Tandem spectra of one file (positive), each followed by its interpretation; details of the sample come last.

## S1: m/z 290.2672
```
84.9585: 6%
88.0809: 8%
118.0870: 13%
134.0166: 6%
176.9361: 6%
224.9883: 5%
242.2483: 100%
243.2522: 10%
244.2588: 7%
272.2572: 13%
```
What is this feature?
Precursor loses H2O to 272.2572. Formula candidates: C16H36NO3+, score 0.36. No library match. It comes off at 5.2 min.

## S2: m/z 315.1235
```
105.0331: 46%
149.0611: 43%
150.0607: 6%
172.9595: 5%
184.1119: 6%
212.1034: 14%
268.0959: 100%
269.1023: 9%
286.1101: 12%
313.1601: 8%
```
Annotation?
Tentative composition C18H19O5+. Much of the strong signal is not assigned to this ion. It comes off at 6.0 min.

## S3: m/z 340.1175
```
182.0598: 42% C12H8NO+
186.0584: 5%
210.0541: 40% C13H8NO2+
211.0618: 6%
226.0475: 5%
236.0693: 4%
254.0439: 29% C14H8NO4+
282.0756: 100% C16H12NO4+
283.0817: 18%
340.1179: 13% C19H18NO5+ (precursor)
```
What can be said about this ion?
Tentative composition C19H18NO5+. It comes off at 3.1 min.

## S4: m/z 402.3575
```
101.0584: 5%
163.0782: 5%
283.2627: 100% C18H35O2+
284.2687: 29%
296.2923: 15%
297.2927: 15%
324.2267: 5%
355.2190: 5%
373.9551: 6%
402.3592: 10% C23H48NO4+ (precursor)
```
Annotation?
Tentative composition C23H48NO4+. It comes off at 6.6 min.

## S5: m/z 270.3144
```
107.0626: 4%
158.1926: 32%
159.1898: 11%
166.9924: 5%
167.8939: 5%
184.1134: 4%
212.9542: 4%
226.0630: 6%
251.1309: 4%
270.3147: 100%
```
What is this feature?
Ion formula C18H40N+; adduct and structure open. A better scan would help confirm this. It comes off at 6.0 min.

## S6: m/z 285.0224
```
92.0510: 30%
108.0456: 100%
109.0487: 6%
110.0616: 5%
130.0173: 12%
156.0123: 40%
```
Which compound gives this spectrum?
[M+H]+ of C10H9ClN4O2S, probably Sulfachloropyridazine, Nc1ccc(S(=O)(=O)Nc2ccc(Cl)nn2)cc1. It comes off at 2.9 min.

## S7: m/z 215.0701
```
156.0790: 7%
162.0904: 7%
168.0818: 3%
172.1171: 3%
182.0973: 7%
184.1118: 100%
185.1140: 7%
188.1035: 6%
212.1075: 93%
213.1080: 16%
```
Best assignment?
Tentative composition C13H11O3+. This spectrum alone may not be enough to confirm it. Much of the strong signal is not assigned to this ion. It comes off at 5.6 min.

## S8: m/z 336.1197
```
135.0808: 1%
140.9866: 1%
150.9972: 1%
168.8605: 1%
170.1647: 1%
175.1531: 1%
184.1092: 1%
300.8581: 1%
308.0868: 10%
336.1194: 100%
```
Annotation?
Ion formula C18H19NNaO4+; adduct and structure open. Another ion of the same compound would help confirm this. It comes off at 5.5 min.

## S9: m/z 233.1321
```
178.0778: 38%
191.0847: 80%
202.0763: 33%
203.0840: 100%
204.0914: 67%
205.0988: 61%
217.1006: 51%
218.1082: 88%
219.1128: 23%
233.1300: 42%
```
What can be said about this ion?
Tentative composition C18H17+. This spectrum alone may not be enough to confirm it. It comes off at 4.5 min.

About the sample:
Acquired on: impact
Method: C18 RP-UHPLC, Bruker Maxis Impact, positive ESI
Run type: standard
Material: standard mix (sulfamethazine, sulfadimethoxine)
Data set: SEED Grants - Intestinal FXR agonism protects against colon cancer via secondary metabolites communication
